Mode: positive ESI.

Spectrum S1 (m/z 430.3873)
VERY STRONG at m/z 311.292 [C20H39O2+] / 430.391 [precursor].
MEDIUM at m/z 263.040 / 403.281 / 325.058 / 319.110 / 311.237.
WEAK at m/z 312.307 / 251.033 / 375.175 / 382.848 / 313.216 / 239.946 / 369.184 / 311.705 / 250.970.
Annotation: Best ion formula, uncertain: C25H52NO4+. This scan alone may not settle the call. Observed at 414 s.

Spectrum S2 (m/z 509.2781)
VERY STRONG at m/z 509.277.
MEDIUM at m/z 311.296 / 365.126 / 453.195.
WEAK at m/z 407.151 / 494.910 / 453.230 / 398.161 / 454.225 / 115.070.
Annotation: Best ion formula, uncertain: C29H43NaO4P+. This ion alone may not settle the call. Observed at 415 s.

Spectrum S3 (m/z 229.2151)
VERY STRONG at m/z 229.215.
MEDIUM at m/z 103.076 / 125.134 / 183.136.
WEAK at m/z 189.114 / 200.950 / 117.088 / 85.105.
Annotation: Likely formula C14H28O2 ([M+H]+, ion C14H29O2+). Observed at 421 s.

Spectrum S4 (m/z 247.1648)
VERY STRONG at m/z 124.085 [C6H10N3+].
STRONG at m/z 247.166 [precursor].
MEDIUM at m/z 154.059 / 189.113 [C10H13N4+ (C2H6N2 lost)] / 206.153.
Annotation: Ion formula C12H19N6+; adduct and structure open. This scan alone may not settle the call. Observed at 426 s.

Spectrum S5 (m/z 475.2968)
VERY STRONG at m/z 363.173 [C20H28O4P+] / 251.046 / 419.237 [C24H36O4P+ (C4H8 lost)] / 475.293 [precursor].
STRONG at m/z 307.111 [C16H20O4P+].
MEDIUM at m/z 420.237 / 252.052 / 364.174 / 309.105 / 250.935 / 331.102 / 175.016 / 428.171 / 217.950 / 308.115 / 116.055 / 266.112.
WEAK at m/z 420.312 / 455.255 / 372.988 / 249.993 / 325.118.
Annotation: Likely formula C28H43O4P ([M+H]+, ion C28H44O4P+). Observed at 428 s.
Possible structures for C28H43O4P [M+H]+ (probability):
  bis(2,4-ditert-butylphenyl) hydrogen phosphate, CC(C)(C)c1ccc(OP(=O)(O)Oc2ccc(C(C)(C)C)cc2C(C)(C)C)c(C(C)(C)C)c1 0.30
  bis(2,6-ditert-butylphenyl) hydrogen phosphate, CC(C)(C)c1cccc(C(C)(C)C)c1OP(=O)(O)Oc1c(C(C)(C)C)cccc1C(C)(C)C 0.07
  CC(C)(C)CC(C)(C)c1ccc(OP(=O)(O)Oc2ccc(C(C)(C)CC(C)(C)C)cc2)cc1 0.04
  bis(3,5-ditert-butylphenyl) hydrogen phosphate, CC(C)(C)c1cc(OP(=O)(O)Oc2cc(C(C)(C)C)cc(C(C)(C)C)c2)cc(C(C)(C)C)c1 0.03
  something else 0.56

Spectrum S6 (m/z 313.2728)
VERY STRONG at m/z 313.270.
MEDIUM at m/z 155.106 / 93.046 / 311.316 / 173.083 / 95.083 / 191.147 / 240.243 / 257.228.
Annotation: Best ion formula, uncertain: C19H37O3+. Observed at 433 s.

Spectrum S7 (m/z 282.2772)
VERY STRONG at m/z 282.279 [precursor].
STRONG at m/z 243.227 / 149.131 [C11H17+] / 125.131 [C9H17+] / 265.252 [C18H33O+ (NH3 lost)] / 125.096 [C8H13O+] / 95.085 [C7H11+] / 151.141 / 170.146 / 225.218 [C15H29O+ (C3H7N lost)] / 212.198 [C13H26NO+ (C5H10 lost)].
MEDIUM at m/z 119.872 / 225.161 / 265.834.
WEAK at m/z 266.107.
Annotation: Best ion formula, uncertain: C18H36NO+. Observed at 436 s.

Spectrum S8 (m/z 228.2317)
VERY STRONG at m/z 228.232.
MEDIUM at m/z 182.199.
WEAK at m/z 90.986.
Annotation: Best ion formula, uncertain: C14H30NO+. This scan alone may not settle the call. Observed at 439 s.

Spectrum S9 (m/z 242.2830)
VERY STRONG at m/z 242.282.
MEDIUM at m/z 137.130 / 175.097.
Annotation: Best ion formula, uncertain: C16H36N+. This scan alone may not settle the call. Observed at 441 s.

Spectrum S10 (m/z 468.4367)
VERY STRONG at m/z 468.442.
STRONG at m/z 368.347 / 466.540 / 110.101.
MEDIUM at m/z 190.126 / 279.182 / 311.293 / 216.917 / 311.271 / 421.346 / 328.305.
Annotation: Ion formula C29H58NO3+; adduct and structure open. This scan alone may not settle the call. Observed at 442 s.

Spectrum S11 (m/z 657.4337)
VERY STRONG at m/z 323.184 [C18H27O5+] / 545.305 [C31H45O8+] / 267.123 [C14H19O5+] / 489.244 [C27H37O8+].
STRONG at m/z 546.315 / 433.179 [C23H29O8+] / 527.316 / 415.174 [C23H27O7+] / 528.296.
MEDIUM at m/z 471.243 / 163.113 / 583.367 [C35H51O7+ (C4H10O lost)] / 324.189 / 285.105 / 471.225 / 490.240 / 219.177 / 220.182 / 601.350 / 639.428 [C39H59O7+ (H2O lost)] / 188.082 / 379.264.
Annotation: Likely formula C39H60O8 ([M+H]+, ion C39H61O8+). This scan alone may not settle the call. Observed at 445 s.
Possible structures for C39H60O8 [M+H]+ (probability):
  CC(C)(C)c1cc(CCC(=O)OCC(CO)(CO)COC(=O)CCc2cc(C(C)(C)C)c(O)c(C(C)(C)C)c2)cc(C(C)(C)C)c1O 0.33
  CC(C)(C)c1cc(CCC(=O)OCC(C)(COC(=O)CCc2cc(C(C)(C)C)c(O)c(C(C)(C)C)c2)C(O)O)cc(C(C)(C)C)c1O 0.05
  CC(C)(C)c1cc(CCC(=O)OCOCCCOCOC(=O)CCc2cc(C(C)(C)C)c(O)c(C(C)(C)C)c2)cc(C(C)(C)C)c1O 0.03
  something else 0.59

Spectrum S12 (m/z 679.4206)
VERY STRONG at m/z 679.418 [precursor].
MEDIUM at m/z 267.116 / 323.208 [C15H31O7+] / 367.267 [C18H39O7+] / 543.820 / 547.303 [C32H44NaO6+] / 491.251 / 299.270 / 537.499 / 336.119 / 610.965 / 337.130 [C17H21O7+] / 391.030 / 565.860.
WEAK at m/z 311.068 / 676.336.
Annotation: Best ion formula, uncertain: C39H60NaO8+. This ion alone may not settle the call. Observed at 446 s.

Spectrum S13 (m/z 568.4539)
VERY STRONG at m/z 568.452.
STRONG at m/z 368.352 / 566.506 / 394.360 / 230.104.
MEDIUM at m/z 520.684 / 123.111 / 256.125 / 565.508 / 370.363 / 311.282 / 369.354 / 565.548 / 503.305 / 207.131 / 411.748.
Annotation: Best ion formula, uncertain: C33H62NO6+. This scan alone may not settle the call. Observed at 447 s.

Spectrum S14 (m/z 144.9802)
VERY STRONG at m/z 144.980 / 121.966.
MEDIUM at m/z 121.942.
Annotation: Likely inorganic or metal-containing ion. Observed at 450 s.

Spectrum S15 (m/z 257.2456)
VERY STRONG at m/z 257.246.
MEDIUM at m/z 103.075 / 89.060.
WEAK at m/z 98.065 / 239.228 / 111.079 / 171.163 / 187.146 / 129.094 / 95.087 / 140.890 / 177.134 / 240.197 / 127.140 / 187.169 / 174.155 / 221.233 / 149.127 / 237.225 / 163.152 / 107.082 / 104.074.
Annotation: Likely formula C16H32O2 ([M+H]+, ion C16H33O2+). Observed at 458 s.

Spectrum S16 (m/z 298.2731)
VERY STRONG at m/z 257.247 [C16H33O2+ (C2H3N lost)].
STRONG at m/z 275.256 / 258.248 / 239.235 [C16H31O+ (C2H5NO lost)].
MEDIUM at m/z 240.249 / 110.105 / 95.084 [C7H11+] / 97.062 / 253.143 / 81.061.
WEAK at m/z 199.166 / 201.191 / 220.208 / 221.224 [C16H29+ (C2H7NO2 lost)] / 111.112 / 275.192 / 109.108 / 96.069 / 281.784 / 239.163 / 240.939.
Annotation: Ion formula C18H36NO2+; adduct and structure open. This scan alone may not settle the call. Observed at 458 s.

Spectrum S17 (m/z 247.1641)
VERY STRONG at m/z 124.087 [C6H10N3+].
STRONG at m/z 247.165 [precursor].
MEDIUM at m/z 230.155 / 125.088 / 80.947 / 240.041.
Annotation: Best ion formula, uncertain: C12H19N6+. This scan alone may not settle the call. Observed at 461 s.

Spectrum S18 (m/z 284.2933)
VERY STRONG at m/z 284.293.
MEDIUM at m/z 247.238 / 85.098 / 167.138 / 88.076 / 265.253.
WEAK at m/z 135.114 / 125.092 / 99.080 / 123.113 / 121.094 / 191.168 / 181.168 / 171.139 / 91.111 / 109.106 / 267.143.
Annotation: Best ion formula, uncertain: C18H38NO+. Observed at 465 s.

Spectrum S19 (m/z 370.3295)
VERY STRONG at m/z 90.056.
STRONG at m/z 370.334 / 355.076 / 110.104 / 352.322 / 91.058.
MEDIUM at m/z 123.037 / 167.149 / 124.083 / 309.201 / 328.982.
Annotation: Best ion formula, uncertain: C22H44NO3+. Observed at 469 s.

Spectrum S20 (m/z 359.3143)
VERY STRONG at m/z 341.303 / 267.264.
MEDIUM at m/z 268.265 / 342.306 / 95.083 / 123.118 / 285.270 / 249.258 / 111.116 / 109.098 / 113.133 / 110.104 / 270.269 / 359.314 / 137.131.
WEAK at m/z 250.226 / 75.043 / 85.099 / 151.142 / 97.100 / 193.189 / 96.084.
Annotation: Ion formula C21H43O4+; adduct and structure open. This scan alone may not settle the call. Some main peaks are unassigned, so the spectrum may be mixed. Observed at 470 s.

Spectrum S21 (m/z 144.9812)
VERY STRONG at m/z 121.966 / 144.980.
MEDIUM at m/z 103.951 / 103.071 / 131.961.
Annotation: Likely inorganic or metal-containing ion. Observed at 482 s.

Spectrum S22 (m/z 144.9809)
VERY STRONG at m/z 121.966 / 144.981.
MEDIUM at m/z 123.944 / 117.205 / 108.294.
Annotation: Best ion formula, uncertain: C2H7ClO3P+. This scan alone may not settle the call. Some main peaks are unassigned, so the spectrum may be mixed. Observed at 484 s.

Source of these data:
Species: Staphylococcus aureus
Mass spectrometer: maXis
Run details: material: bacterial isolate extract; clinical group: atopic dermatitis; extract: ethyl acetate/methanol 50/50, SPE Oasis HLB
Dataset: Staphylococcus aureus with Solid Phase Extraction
